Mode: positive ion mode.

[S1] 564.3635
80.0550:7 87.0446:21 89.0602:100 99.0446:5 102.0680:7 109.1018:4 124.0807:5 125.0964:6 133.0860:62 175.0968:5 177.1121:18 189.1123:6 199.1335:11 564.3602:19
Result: [M+NH4]+ of C24H50O13; a weak lead is dodecaethylene glycol, OCCOCCOCCOCCOCCOCCOCCOCCOCCOCCOCCOCCO or something close to it. Class: Organooxygen compounds. (p = 0.59). Retention 242 s.
Peaks: 87.0446 C4H7O2+; 89.0602 C4H9O2+; 99.0446 C5H7O2+; 109.1018 C8H13+; 125.0964 C8H13O+; 175.0968 C8H15O4+; 189.1123 C9H17O4+; 199.1335 C11H19O3+; 564.3602 C24H54NO13+ precursor
Chance of each structure for C24H50O13 [M+NH4]+: dodecaethylene glycol, OCCOCCOCCOCCOCCOCCOCCOCCOCCOCCOCCOCCO 0.50; something else 0.50

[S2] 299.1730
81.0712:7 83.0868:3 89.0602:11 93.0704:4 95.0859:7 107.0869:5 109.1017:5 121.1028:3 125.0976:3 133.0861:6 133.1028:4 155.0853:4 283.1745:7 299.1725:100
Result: By mass alone: 109.1017 C8H13+, 95.0859 C7H11+, 93.0704 C7H9+, 89.0602 C4H9O2+. Retention 242 s.

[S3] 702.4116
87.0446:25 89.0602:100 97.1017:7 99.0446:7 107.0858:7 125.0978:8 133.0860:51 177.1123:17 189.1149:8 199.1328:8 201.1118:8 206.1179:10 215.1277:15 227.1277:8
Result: By mass alone: 107.0858 C8H11+, 99.0446 C5H7O2+, 97.1017 C7H13+, 89.0602 C4H9O2+, 87.0446 C4H7O2+. Retention 247 s.

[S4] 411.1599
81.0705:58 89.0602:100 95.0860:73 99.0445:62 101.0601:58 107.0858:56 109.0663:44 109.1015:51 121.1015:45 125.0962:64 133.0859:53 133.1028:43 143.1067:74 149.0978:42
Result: By mass alone: 121.1015 C9H13+, 109.1015 C8H13+, 107.0858 C8H11+, 95.0860 C7H11+, 89.0602 C4H9O2+, 81.0705 C6H9+. Retention 243 s.

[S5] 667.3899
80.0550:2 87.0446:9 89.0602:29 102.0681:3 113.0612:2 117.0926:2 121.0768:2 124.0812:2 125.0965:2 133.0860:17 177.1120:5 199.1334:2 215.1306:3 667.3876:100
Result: [M+Na]+ of C30H60O14; best candidate, uncertain: CCCCCC(=O)OCCOCCOCCOCCOCCOCCOCCOCCOCCOCCOCCOCCO. Another ion of the same compound would help confirm this. (p = 0.68). Retention 240 s.
Peaks: 87.0446 C4H7O2+; 89.0602 C4H9O2+; 125.0965 C8H13O+; 199.1334 C11H19O3+; 667.3876 C30H60NaO14+ precursor

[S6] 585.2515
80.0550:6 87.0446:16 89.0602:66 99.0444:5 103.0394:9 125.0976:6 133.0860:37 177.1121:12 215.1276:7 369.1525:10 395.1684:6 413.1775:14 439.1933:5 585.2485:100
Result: By mass alone: 103.0394 C4H7O3+, 89.0602 C4H9O2+, 87.0446 C4H7O2+. Formula candidates: C23H41N2O15+, score 0.09. Retention 246 s.

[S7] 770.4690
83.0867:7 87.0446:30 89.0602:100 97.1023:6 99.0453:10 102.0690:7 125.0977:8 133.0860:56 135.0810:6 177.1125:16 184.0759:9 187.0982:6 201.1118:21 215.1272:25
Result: Likely formula C33H68O18 ([M+NH4]+, ion C33H72NO18+). (p = 0.84). Retention 249 s.
Peaks: 83.0867 C6H11+; 87.0446 C4H7O2+; 89.0602 C4H9O2+; 97.1023 C7H13+; 135.0810 C9H11O+; 184.0759 C12H10NO+; 201.1118 C10H17O4+; 215.1272 C11H19O4+
Chance of each structure for C33H68O18 [M+NH4]+: OCCOCCOCCOCCOCCOCC(COCCOCCOCCOCCOCCO)OCCOCCOCCOCCOCCO 0.13; something else 0.87

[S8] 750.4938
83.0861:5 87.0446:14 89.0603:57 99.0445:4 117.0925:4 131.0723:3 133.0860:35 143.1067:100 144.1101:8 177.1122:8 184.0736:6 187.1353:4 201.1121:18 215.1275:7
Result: By mass alone: 89.0603 C4H9O2+, 87.0446 C4H7O2+, 83.0861 C6H11+. Retention 244 s.

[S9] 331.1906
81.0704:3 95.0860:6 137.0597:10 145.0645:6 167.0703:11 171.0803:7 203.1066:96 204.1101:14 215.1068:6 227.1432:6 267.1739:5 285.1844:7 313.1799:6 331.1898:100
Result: [M+H]+ of C20H26O4; best candidate, uncertain: 15-Hydroxy-7-oxodehydroabietic acid, CC(C)(O)c1ccc2c(c1)C(=O)CC1C(C)(C(=O)O)CCCC21C. (p = 0.59). Retention 243 s.
Peaks: 95.0860 C7H11+; 137.0597 C8H9O2+; 145.0645 C10H9O+; 167.0703 C9H11O3+; 171.0803 C12H11O+; 203.1066 C13H15O2+; 215.1068 C14H15O2+; 227.1432 C16H19O+; 267.1739 C19H23O+; 285.1844 C19H25O2+; 313.1799 C20H25O3+; 331.1898 C20H27O4+ precursor
Chance of each structure for C20H26O4 [M+H]+: 15-Hydroxy-7-oxodehydroabietic acid, CC(C)(O)c1ccc2c(c1)C(=O)CC1C(C)(C(=O)O)CCCC21C 0.59; something else 0.41

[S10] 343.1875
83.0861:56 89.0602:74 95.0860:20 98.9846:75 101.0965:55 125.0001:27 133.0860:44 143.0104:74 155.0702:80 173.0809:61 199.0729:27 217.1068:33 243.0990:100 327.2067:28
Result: Likely formula C14H31O7P ([M+H]+, ion C14H32O7P+). (p = 0.75). Retention 248 s.
Peaks: 83.0861 C6H11+; 89.0602 C4H9O2+; 95.0860 C7H11+; 98.9846 H4O4P+; 101.0965 C6H13O+; 125.0001 C2H6O4P+; 143.0104 C2H8O5P+; 155.0702 C8H11O3+; 173.0809 C8H13O4+; 199.0729 C6H16O5P+; 243.0990 C8H20O6P+
Chance of each structure for C14H31O7P [M+H]+: bis(2-butoxyethyl) 2-hydroxyethyl phosphate, CCCCOCCOP(=O)(OCCO)OCCOCCCC 0.42; 2-[2-(2-octoxyethoxy)ethoxy]ethyl dihydrogen phosphate, CCCCCCCCOCCOCCOCCOP(=O)(O)O 0.06; something else 0.52

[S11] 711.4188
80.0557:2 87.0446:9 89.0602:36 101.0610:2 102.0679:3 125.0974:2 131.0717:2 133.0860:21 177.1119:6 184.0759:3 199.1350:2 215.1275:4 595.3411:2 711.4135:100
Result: Likely formula C32H64O15 ([M+Na]+, ion C32H64NaO15+). Another ion of the same compound would help confirm this. (p = 0.82). Retention 241 s.
Peaks: 87.0446 C4H7O2+; 89.0602 C4H9O2+; 101.0610 C5H9O2+; 125.0974 C8H13O+; 215.1275 C11H19O4+; 711.4135 C32H64NaO15+ precursor

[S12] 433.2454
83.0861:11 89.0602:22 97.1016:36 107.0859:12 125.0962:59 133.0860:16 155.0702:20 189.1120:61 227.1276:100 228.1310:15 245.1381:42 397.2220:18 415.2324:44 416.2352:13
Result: Probably not a sample metabolite as such: magnesium adduct ion, MgC18H39N3O5S+. (p = 0.54). Retention 246 s.

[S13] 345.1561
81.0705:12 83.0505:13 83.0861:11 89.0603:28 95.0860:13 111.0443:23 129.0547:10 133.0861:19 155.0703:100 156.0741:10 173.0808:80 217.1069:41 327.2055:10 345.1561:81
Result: Best ion formula, uncertain: C16H25O8+. (p = 0.73). Retention 243 s.
Peaks: 81.0705 C6H9+; 83.0861 C6H11+; 89.0603 C4H9O2+; 95.0860 C7H11+; 111.0443 C6H7O2+; 129.0547 C6H9O3+; 155.0703 C8H11O3+; 173.0808 C8H13O4+; 217.1069 C10H17O5+; 345.1561 C16H25O8+ precursor

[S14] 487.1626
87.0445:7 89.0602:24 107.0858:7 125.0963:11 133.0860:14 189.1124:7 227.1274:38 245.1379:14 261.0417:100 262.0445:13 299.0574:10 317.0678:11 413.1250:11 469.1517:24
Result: Precursor loses H2O to 469.1517. By mass alone: 107.0858 C8H11+, 89.0602 C4H9O2+, 87.0445 C4H7O2+. Formula candidates: C22H31O10S+, score 0.38. Retention 241 s.

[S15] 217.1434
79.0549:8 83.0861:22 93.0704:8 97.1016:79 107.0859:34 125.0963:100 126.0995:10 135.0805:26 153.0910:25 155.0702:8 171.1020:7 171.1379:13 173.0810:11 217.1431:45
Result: [M+H]+ of C11H20O4; best candidate, uncertain: azelaic acid monoethyl ester, CCOC(=O)CCCCCCCC(=O)O. (p = 0.55). Retention 242 s.
Peaks: 79.0549 C6H7+; 83.0861 C6H11+; 93.0704 C7H9+; 97.1016 C7H13+; 107.0859 C8H11+; 125.0963 C8H13O+; 135.0805 C9H11O+; 153.0910 C9H13O2+; 155.0702 C8H11O3+; 171.1020 C9H15O3+; 171.1379 C10H19O2+; 173.0810 C8H13O4+; 217.1431 C11H21O4+ precursor
Chance of each structure for C11H20O4 [M+H]+: azelaic acid monoethyl ester, CCOC(=O)CCCCCCCC(=O)O 0.55; Undecanedioic acid, O=C(O)CCCCCCCCCC(=O)O 0.03; something else 0.42

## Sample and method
Source: Homo sapiens
Acquired on: Q Exactive
Preparation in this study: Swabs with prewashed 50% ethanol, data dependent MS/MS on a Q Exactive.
Sample: material: skin or object surface swab; extract: 50% ethanol swab
Dataset: MS Group 4 Person 4.1 through 4.4
